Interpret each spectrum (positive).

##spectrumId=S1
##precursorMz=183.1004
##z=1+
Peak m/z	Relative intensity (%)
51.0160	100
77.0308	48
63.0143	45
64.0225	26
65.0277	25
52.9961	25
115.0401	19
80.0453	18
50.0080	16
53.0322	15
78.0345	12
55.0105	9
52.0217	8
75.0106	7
Ion formula probably C10H15O3+. A better scan would help confirm this. Some main peaks are unassigned, so the spectrum may be mixed. tR 97 s.

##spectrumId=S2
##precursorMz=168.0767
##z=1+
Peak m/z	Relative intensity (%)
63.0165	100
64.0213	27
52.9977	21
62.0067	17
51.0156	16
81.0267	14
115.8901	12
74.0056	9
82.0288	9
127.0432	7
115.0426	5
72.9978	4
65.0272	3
Ion formula probably C7H10N3O2+. A better scan would help confirm this. Some main peaks are unassigned, so the spectrum may be mixed. tR 97 s.

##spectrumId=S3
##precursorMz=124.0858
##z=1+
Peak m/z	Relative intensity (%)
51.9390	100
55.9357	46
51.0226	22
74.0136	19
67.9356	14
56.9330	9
Reads as inorganic or metal-containing ion. A better scan would help confirm this. Confidence 0.78. tR 99 s.

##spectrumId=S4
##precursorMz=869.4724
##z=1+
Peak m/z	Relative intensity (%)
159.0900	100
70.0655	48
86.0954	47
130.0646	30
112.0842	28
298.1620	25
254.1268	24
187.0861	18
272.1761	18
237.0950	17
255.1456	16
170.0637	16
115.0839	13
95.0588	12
Low-mass fragments fit 86.0954 C5H12N+, 70.0655 C4H8N+. Often a marker: 86.0954 (leucine or isoleucine immonium), 70.0655 (proline immonium); isomers are possible. tR 106 s.

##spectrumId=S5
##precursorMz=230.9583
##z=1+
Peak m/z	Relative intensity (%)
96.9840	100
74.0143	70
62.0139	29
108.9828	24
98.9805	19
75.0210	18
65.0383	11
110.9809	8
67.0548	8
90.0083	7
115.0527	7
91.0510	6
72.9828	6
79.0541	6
No annotation. tR 112 s.

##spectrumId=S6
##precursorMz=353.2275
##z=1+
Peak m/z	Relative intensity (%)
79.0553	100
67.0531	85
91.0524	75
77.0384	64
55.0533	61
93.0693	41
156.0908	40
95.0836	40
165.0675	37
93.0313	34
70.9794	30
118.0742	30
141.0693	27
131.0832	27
Ion formula probably C20H33O5+. Confidence 0.68. tR 113 s.
Annotated peaks: 55.0533: C4H7+ | 67.0531: C5H7+ | 77.0384: C6H5+ | 79.0553: C6H7+ | 91.0524: C7H7+ | 93.0693: C7H9+ | 95.0836: C7H11+ | 141.0693: C11H9+

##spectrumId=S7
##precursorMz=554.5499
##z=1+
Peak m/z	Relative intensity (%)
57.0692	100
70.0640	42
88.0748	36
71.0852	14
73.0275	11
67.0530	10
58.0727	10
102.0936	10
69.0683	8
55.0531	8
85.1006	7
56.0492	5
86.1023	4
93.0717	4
Ion formula probably C35H72NO3+. Confidence 0.88. tR 114 s.
Annotated peaks: 55.0531: C4H7+ | 57.0692: C4H9+ | 67.0530: C5H7+ | 69.0683: C5H9+ | 71.0852: C5H11+ | 73.0275: C3H5O2+ | 85.1006: C6H13+

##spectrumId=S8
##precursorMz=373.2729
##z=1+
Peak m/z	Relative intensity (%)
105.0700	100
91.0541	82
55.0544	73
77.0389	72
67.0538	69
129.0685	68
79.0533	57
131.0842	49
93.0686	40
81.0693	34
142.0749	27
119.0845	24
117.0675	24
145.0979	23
Likely formula C24H36O3 ([M+H]+, ion C24H37O3+). Confidence 0.75. tR 115 s.
Annotated peaks: 55.0544: C4H7+ | 67.0538: C5H7+ | 77.0389: C6H5+ | 79.0533: C6H7+ | 81.0693: C6H9+ | 91.0541: C7H7+ | 93.0686: C7H9+ | 105.0700: C8H9+ | 119.0845: C9H11+ | 129.0685: C10H9+ | 131.0842: C10H11+

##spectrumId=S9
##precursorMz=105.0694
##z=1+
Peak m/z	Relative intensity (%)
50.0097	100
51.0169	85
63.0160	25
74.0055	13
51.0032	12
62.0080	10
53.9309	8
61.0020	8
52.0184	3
Composition C8H9+; not identified further. Some main peaks are unassigned, so the spectrum may be mixed. tR 120 s.

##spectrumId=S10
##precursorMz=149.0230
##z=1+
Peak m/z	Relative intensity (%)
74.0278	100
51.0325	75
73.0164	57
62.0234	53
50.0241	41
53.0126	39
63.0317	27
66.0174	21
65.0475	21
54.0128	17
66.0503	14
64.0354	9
Ion formula probably C8H5O3+. Some main peaks are unassigned, so the spectrum may be mixed. tR 125 s.

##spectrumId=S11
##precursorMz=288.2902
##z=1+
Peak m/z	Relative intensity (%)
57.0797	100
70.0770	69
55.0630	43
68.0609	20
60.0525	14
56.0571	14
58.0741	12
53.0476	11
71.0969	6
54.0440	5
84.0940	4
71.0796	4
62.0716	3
Composition C17H38NO2+; not identified further. A better scan would help confirm this. Some main peaks are unassigned, so the spectrum may be mixed. tR 126 s.

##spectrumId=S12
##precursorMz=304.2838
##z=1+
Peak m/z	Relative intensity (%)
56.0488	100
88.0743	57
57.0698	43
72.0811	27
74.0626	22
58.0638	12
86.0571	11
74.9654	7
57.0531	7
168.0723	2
Likely formula C17H37NO3 ([M+H]+, ion C17H38NO3+). Confidence 0.75. tR 128 s.
Candidates for C17H37NO3 [M+H]+, with the chance of each: N,N-bis(2-hydroxyethyl)tridecan-1-amine oxide, CCCCCCCCCCCCC[N+]([O-])(CCO)CCO 0.12 | CCCCCCCCCCCC[N+]([O-])(CCO)CCCO (in silico) 0.03 | not listed 0.85
Annotated peaks: 56.0488: C3H6N+ | 57.0698: C4H9+ | 58.0638: C3H8N+ | 72.0811: C4H10N+ | 88.0743: C4H10NO+

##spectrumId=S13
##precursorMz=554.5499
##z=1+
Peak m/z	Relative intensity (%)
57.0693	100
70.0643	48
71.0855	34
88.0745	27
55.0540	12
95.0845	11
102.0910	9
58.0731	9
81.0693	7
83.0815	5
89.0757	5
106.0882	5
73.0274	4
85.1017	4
Ion formula probably C35H72NO3+. Confidence 0.88. tR 135 s.
Annotated peaks: 55.0540: C4H7+ | 57.0693: C4H9+ | 71.0855: C5H11+ | 81.0693: C6H9+ | 95.0845: C7H11+

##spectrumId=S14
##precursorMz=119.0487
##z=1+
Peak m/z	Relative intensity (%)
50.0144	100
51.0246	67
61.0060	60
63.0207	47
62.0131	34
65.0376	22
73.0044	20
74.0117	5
Likely formula C8H6O ([M+H]+, ion C8H7O+). A better scan would help confirm this. Confidence 0.86. tR 136 s.
Annotated peaks: 65.0376: C5H5+

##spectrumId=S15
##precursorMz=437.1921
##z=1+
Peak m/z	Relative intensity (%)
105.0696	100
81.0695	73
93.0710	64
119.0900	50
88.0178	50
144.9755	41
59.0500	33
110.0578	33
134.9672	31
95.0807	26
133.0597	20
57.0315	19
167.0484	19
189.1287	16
Ion formula probably C24H30NaO6+. A better scan would help confirm this. Confidence 0.83. tR 137 s.
Candidates for C24H30O6 [M+Na]+, with the chance of each: Eplerenone, COC(=O)C1CC2=CC(=O)CCC2(C)C23OC2CC2(C)C(CCC24CCC(=O)O4)C13 0.24 | not listed 0.76
Annotated peaks: 59.0500: C3H7O+ | 81.0695: C6H9+ | 93.0710: C7H9+ | 105.0696: C8H9+ | 134.9672: C4NaO4+ | 167.0484: C12H7O+

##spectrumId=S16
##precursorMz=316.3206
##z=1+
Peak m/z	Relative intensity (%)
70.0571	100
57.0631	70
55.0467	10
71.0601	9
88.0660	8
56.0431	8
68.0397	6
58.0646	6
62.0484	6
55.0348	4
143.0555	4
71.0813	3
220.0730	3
Composition C19H42NO2+; not identified further. A better scan would help confirm this. Some main peaks are unassigned, so the spectrum may be mixed. tR 143 s.

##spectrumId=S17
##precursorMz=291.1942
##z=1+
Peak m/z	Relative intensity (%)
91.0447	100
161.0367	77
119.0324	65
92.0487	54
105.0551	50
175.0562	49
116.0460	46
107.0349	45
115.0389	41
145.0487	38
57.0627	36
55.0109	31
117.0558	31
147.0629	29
Ion formula probably C18H27O3+. A better scan would help confirm this. Some main peaks are unassigned, so the spectrum may be mixed. tR 143 s.

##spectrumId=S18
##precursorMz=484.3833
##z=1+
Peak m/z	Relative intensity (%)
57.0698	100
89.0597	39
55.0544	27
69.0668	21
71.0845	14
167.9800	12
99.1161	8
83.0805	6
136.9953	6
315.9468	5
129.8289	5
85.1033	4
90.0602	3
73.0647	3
Likely formula C24H50O8 ([M+NH4]+, ion C24H54NO8+). Confidence 0.89. tR 144 s.
Candidates for C24H50O8 [M+NH4]+, with the chance of each: CCCCCCCCCCOCCOCCOCCOCCOCCOCCOCCO 0.50 | CC(C)CCCCCCCOCCOCCOCCOCCOCCOCCOCCO 0.05 | CCCCCCCCOCCOCCOCCOCCOCCOCCOCCOCC 0.04 | not listed 0.41
Annotated peaks: 55.0544: C4H7+ | 57.0698: C4H9+ | 71.0845: C5H11+ | 89.0597: C4H9O2+ | 99.1161: C7H15+

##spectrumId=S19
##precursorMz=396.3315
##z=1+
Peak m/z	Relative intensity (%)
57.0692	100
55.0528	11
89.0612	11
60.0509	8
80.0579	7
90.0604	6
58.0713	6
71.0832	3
Likely formula C20H42O6 ([M+NH4]+, ion C20H46NO6+). A better scan would help confirm this. Confidence 0.70. tR 145 s.
Candidates for C20H42O6 [M+NH4]+, with the chance of each: 2-[2-[2-[2-(2-decoxyethoxy)ethoxy]ethoxy]ethoxy]ethanol, CCCCCCCCCCOCCOCCOCCOCCOCCO 0.27 | 2-[2-[12-[2-(2-hydroxyethoxy)ethoxy]dodecoxy]ethoxy]ethanol, OCCOCCOCCCCCCCCCCCCOCCOCCO 0.06 | not listed 0.67
Annotated peaks: 55.0528: C4H7+ | 57.0692: C4H9+

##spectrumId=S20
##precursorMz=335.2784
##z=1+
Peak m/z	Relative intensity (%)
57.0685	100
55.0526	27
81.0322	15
Likely formula C18H38O5 ([M+H]+, ion C18H39O5+). A better scan would help confirm this. Confidence 0.92. tR 146 s.
Candidates for C18H38O5 [M+H]+, with the chance of each: 2-[2-[2-(2-decoxyethoxy)ethoxy]ethoxy]ethanol, CCCCCCCCCCOCCOCCOCCOCCO 0.42 | 2-[2-[2-[2-(3-methylnonoxy)ethoxy]ethoxy]ethoxy]ethanol, CCCCCCC(C)CCOCCOCCOCCOCCO 0.05 | not listed 0.53
Annotated peaks: 55.0526: C4H7+ | 57.0685: C4H9+ | 81.0322: C5H5O+

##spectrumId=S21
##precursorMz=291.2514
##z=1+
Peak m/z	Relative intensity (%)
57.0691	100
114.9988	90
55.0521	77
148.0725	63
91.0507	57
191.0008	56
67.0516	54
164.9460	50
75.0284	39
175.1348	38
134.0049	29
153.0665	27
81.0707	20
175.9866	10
Ion formula probably C16H35O4+. A better scan would help confirm this. Some main peaks are unassigned, so the spectrum may be mixed. tR 147 s.

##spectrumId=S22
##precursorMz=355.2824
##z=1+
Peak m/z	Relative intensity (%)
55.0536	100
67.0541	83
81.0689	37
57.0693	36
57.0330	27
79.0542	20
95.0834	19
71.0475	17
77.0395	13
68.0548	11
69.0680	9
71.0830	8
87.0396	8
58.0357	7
Likely formula C21H38O4 ([M+H]+, ion C21H39O4+). Confidence 0.70. tR 151 s.
Annotated peaks: 55.0536: C4H7+ | 57.0330: C3H5O+ | 57.0693: C4H9+ | 67.0541: C5H7+ | 71.0475: C4H7O+ | 77.0395: C6H5+ | 79.0542: C6H7+ | 81.0689: C6H9+

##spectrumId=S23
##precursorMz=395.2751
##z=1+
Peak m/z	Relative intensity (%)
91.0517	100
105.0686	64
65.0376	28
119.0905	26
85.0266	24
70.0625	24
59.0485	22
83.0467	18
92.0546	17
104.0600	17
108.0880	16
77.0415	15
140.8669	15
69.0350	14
Ion formula probably C23H39O5+. A better scan would help confirm this. Some main peaks are unassigned, so the spectrum may be mixed. tR 151 s.

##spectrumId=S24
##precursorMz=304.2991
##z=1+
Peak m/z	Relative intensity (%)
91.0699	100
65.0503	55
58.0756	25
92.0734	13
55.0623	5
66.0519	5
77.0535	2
Composition C21H38N+; not identified further. Some main peaks are unassigned, so the spectrum may be mixed. tR 155 s.

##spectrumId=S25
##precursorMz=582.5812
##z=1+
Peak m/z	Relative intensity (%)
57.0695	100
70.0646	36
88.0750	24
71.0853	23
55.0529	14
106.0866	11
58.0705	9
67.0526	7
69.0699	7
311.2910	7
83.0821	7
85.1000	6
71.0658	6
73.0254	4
Formula candidates: C37H76NO3+ (score 0.74, explains 82%). The first would be C37H75NO3 as [M+H]+. If C37H76NO3+: fragments: 311.2910 C20H39O2+, 106.0866 C4H12NO2+, 88.0750 C4H10NO+, 85.1000 C6H13+, 71.0853 C5H11+, 70.0646 C4H8N+, 69.0699 C5H9+, 67.0526 C5H7+, 57.0695 C4H9+, 55.0529 C4H7+. tR 169 s.

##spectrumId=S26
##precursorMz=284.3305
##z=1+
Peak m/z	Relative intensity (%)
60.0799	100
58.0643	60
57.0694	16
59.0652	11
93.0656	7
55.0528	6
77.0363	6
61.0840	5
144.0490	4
[M]+ of C19H42N; probably cetrimonium, CCCCCCCCCCCCCCCC[N+](C)(C)C or a near isomer. Class: Organonitrogen compounds. Confidence 0.88. tR 172 s.
Candidates for C19H42N [M]+, with the chance of each: cetrimonium, CCCCCCCCCCCCCCCC[N+](C)(C)C 0.88 | not listed 0.12
Annotated peaks: 55.0528: C4H7+ | 57.0694: C4H9+ | 58.0643: C3H8N+ | 60.0799: C3H10N+

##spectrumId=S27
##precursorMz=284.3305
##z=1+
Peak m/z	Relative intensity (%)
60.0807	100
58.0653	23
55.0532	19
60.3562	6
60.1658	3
[M]+ of C19H42N; probably cetrimonium, CCCCCCCCCCCCCCCC[N+](C)(C)C or a near isomer. Confidence 0.88. tR 174 s.
Candidates for C19H42N [M]+, with the chance of each: cetrimonium, CCCCCCCCCCCCCCCC[N+](C)(C)C 0.88 | not listed 0.12
Annotated peaks: 55.0532: C4H7+ | 58.0653: C3H8N+ | 60.0807: C3H10N+

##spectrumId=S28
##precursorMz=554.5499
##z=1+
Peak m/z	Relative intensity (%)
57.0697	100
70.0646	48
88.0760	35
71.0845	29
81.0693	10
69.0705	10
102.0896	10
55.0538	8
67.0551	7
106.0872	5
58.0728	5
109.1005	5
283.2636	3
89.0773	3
Ion formula probably C35H72NO3+. Confidence 0.88. tR 179 s.
Annotated peaks: 55.0538: C4H7+ | 57.0697: C4H9+ | 67.0551: C5H7+ | 69.0705: C5H9+ | 71.0845: C5H11+ | 81.0693: C6H9+ | 109.1005: C8H13+

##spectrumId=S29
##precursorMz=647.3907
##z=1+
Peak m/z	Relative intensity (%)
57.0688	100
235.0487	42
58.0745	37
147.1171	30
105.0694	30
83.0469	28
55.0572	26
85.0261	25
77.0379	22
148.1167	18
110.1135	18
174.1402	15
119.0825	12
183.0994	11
Low-mass fragments fit 147.1171 C11H15+, 57.0688 C4H9+. tR 191 s.

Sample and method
Species: Antarctic bacteria
MS platform: Agilent QTOF
Medium: CGA
Study: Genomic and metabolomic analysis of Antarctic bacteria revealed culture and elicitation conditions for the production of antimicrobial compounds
Tags: Metabolome, Antarctic, Bacteria
